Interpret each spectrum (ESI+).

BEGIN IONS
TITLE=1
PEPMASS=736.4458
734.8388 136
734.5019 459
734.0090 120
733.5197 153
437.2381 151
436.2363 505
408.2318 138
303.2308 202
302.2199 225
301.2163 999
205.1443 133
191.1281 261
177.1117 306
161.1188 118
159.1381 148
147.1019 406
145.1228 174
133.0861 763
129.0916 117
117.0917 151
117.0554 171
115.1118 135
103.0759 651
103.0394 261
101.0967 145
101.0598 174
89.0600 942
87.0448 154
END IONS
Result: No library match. Formula candidates: C36H66NO14+ 0.19; C43H62NO9+ 0.09. By mass alone: 89.0600 C4H9O2+, 87.0448 C4H7O2+. Often a marker: 89.0600 (polyethylene glycol unit); isomers are possible. The spectrum may be mixed. It comes off at 145 s. CE 20.

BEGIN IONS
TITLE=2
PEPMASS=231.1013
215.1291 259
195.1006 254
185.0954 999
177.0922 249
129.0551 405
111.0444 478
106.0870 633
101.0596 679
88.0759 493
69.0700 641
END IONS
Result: Best ion formula, uncertain: C14H15O3+. (p = 0.70). It comes off at 148 s. CE 20.
Peak assignments: 69.0700 = C5H9+ | 101.0596 = C5H9O2+ | 111.0444 = C6H7O2+ | 129.0551 = C6H9O3+ | 177.0922 = C11H13O2+ (C3H2O lost) | 185.0954 = C13H13O+ (CH2O2 lost)

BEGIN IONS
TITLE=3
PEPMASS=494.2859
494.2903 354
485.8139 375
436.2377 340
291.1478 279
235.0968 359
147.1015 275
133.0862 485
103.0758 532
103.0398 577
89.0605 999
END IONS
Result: Best ion formula, uncertain: C23H45NO8P+. The call may need more than this one scan. (p = 0.53). It comes off at 149 s. CE 20.
Peak assignments: 89.0605 = C4H9O2+ | 103.0398 = C4H7O3+ | 103.0758 = C5H11O2+ | 133.0862 = C6H13O3+ | 147.1015 = C7H15O3+ | 235.0968 = C13H15O4+ | 494.2903 = precursor

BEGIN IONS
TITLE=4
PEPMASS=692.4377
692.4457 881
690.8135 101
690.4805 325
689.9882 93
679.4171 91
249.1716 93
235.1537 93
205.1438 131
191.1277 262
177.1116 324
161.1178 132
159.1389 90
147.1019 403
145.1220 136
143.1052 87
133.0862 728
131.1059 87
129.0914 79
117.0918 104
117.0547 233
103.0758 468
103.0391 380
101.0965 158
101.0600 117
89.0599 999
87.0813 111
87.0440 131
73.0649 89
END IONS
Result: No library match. No confident formula. By mass alone: 117.0547 C5H9O3+, 89.0599 C4H9O2+, 87.0440 C4H7O2+. Often a marker: 89.0599 (polyethylene glycol unit); isomers are possible. The spectrum may be mixed. It comes off at 149 s. CE 20.

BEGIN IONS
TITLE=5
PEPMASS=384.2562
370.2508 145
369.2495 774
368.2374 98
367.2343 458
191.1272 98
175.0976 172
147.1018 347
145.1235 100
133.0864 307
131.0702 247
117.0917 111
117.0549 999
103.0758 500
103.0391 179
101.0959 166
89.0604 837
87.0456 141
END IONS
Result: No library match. No confident formula. By mass alone: 89.0604 C4H9O2+, 87.0456 C4H7O2+. Often a marker: 89.0604 (polyethylene glycol unit); isomers are possible. It comes off at 149 s. CE 20.

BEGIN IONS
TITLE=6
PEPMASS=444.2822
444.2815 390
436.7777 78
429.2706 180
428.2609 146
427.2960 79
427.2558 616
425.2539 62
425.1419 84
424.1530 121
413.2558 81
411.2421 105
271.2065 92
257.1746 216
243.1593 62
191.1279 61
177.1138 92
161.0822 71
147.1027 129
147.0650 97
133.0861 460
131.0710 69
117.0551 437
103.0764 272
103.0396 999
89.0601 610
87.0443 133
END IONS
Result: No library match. No confident formula. Precursor loses NH3 to 427.2558. By mass alone: 89.0601 C4H9O2+, 87.0443 C4H7O2+. Often a marker: 89.0601 (polyethylene glycol unit); isomers are possible. It comes off at 155 s. CE 20.

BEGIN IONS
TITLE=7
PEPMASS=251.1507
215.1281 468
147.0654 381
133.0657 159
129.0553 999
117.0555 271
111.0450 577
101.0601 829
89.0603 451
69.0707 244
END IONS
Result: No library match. Formula candidates: C11H23O6+ 0.40; C12H19N4O2+ 0.10. Precursor loses 2 H2O to 215.1281. By mass alone: 89.0603 C4H9O2+, 69.0707 C5H9+. Often a marker: 89.0603 (polyethylene glycol unit); isomers are possible. It comes off at 163 s. CE 20.

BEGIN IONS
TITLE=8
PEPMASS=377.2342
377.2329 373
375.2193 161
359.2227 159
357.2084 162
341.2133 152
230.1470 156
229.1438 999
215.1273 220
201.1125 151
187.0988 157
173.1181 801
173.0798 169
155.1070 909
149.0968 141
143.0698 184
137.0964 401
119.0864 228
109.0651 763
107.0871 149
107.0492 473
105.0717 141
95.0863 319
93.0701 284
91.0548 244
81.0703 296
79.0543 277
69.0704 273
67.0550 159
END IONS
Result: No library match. Formula candidates: C22H33O5+ 0.80; C19H37O5S+ 0.12. Under C22H33O5+: fragments: 359.2227 C22H31O4+, 341.2133 C22H29O3+, 229.1438 C12H21O4+, 215.1273 C11H19O4+, 201.1125 C10H17O4+, 187.0988 C9H15O4+, 173.1181 C9H17O3+, 173.0798 C8H13O4+, 155.1070 C9H15O2+, 149.0968 C10H13O+, 143.0698 C7H11O3+, 137.0964 C9H13O+, 119.0864 C9H11+, 109.0651 C7H9O+, 107.0871 C8H11+, 107.0492 C7H7O+, 105.0717 C8H9+, 95.0863 C7H11+, 93.0701 C7H9+, 91.0548 C7H7+, 81.0703 C6H9+, 79.0543 C6H7+, 69.0704 C5H9+, 67.0550 C5H7+. Precursor loses H2O to 359.2227, 2 H2O to 341.2133. It comes off at 167 s. CE 20.

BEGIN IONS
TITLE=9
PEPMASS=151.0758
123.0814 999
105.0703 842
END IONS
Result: Composition C9H11O2+; not identified further. (p = 0.99). It comes off at 168 s. CE 20.
Peak assignments: 105.0703 = C8H9+ (CH2O2 lost) | 123.0814 = C8H11O+ (CO lost)

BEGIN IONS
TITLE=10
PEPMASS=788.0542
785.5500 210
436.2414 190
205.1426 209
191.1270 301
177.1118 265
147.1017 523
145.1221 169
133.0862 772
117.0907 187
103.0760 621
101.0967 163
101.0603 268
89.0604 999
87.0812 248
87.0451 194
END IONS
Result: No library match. No confident formula. By mass alone: 89.0604 C4H9O2+, 87.0451 C4H7O2+. Often a marker: 89.0604 (polyethylene glycol unit); isomers are possible. The spectrum may be mixed. It comes off at 173 s. CE 20.

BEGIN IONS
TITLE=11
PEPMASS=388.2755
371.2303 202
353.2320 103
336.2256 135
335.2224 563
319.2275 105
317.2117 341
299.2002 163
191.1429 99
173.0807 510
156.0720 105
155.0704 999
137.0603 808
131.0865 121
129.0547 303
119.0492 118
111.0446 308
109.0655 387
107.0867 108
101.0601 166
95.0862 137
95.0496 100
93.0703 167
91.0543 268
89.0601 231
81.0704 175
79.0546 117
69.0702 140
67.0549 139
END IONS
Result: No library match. No confident formula. By mass alone: 107.0867 C8H11+, 95.0862 C7H11+, 89.0601 C4H9O2+, 69.0702 C5H9+, 67.0549 C5H7+. Often a marker: 89.0601 (polyethylene glycol unit); isomers are possible. It comes off at 176 s. CE 20.

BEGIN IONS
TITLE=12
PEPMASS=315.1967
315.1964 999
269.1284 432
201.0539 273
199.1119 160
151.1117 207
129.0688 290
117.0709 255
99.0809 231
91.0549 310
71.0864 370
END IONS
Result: Composition C20H27O3+; not identified further. Possibly formed in the source. (p = 0.91). It comes off at 176 s. CE 20.
Peak assignments: 71.0864 = C5H11+ | 91.0549 = C7H7+ | 99.0809 = C6H11O+ | 117.0709 = C9H9+ | 129.0688 = C10H9+ | 151.1117 = C10H15O+ | 199.1119 = C14H15O+ | 201.0539 = C12H9O3+ | 315.1964 = precursor

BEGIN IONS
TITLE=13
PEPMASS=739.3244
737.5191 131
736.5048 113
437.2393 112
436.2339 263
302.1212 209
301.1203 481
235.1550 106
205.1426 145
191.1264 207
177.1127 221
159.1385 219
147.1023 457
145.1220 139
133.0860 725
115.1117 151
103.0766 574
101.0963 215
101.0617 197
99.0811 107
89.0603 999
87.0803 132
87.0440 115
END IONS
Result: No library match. No confident formula. By mass alone: 101.0617 C5H9O2+, 89.0603 C4H9O2+, 87.0440 C4H7O2+. Often a marker: 89.0603 (polyethylene glycol unit); isomers are possible. The spectrum may be mixed. It comes off at 178 s. CE 20.

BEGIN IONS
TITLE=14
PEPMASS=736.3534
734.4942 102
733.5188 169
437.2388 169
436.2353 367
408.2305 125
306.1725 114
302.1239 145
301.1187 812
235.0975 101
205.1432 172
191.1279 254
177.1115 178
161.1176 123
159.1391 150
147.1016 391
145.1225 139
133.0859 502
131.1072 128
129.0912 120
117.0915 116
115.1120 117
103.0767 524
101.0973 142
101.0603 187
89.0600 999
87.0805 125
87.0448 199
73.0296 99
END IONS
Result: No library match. Formula candidates: C37H54NO14+ 0.09. By mass alone: 89.0600 C4H9O2+, 87.0448 C4H7O2+, 73.0296 C3H5O2+. Often a marker: 89.0600 (polyethylene glycol unit); isomers are possible. It comes off at 178 s. CE 20.

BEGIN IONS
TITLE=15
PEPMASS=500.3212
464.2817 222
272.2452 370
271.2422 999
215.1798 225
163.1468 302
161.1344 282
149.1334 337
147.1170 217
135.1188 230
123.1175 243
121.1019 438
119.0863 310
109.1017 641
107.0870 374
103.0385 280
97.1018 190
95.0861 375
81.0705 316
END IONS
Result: Best ion formula, uncertain: C26H46NO8+. (p = 0.70). It comes off at 181 s. CE 20.
Peak assignments: 81.0705 = C6H9+ | 95.0861 = C7H11+ | 97.1018 = C7H13+ | 103.0385 = C4H7O3+ | 107.0870 = C8H11+ | 109.1017 = C8H13+ | 119.0863 = C9H11+ | 121.1019 = C9H13+ | 123.1175 = C9H15+ | 135.1188 = C10H15+ | 147.1170 = C11H15+ | 149.1334 = C11H17+ | 161.1344 = C12H17+ | 163.1468 = C12H19+ | 215.1798 = C16H23+ | 271.2422 = C20H31+

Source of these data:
Source: Homo sapiens
MS platform: Bruker Impact II QqTOF
This injection: material: serum; clinical group: compensated NAFLD-related cirrhosis; method: HILIC; SeQuant ZIC-pHILIC Column; Bruker Impact II QqTOF; chromatography: HILIC; SeQuant ZIC-pHILIC Column
Title: Cirrhosis-related metabolomics study
Repository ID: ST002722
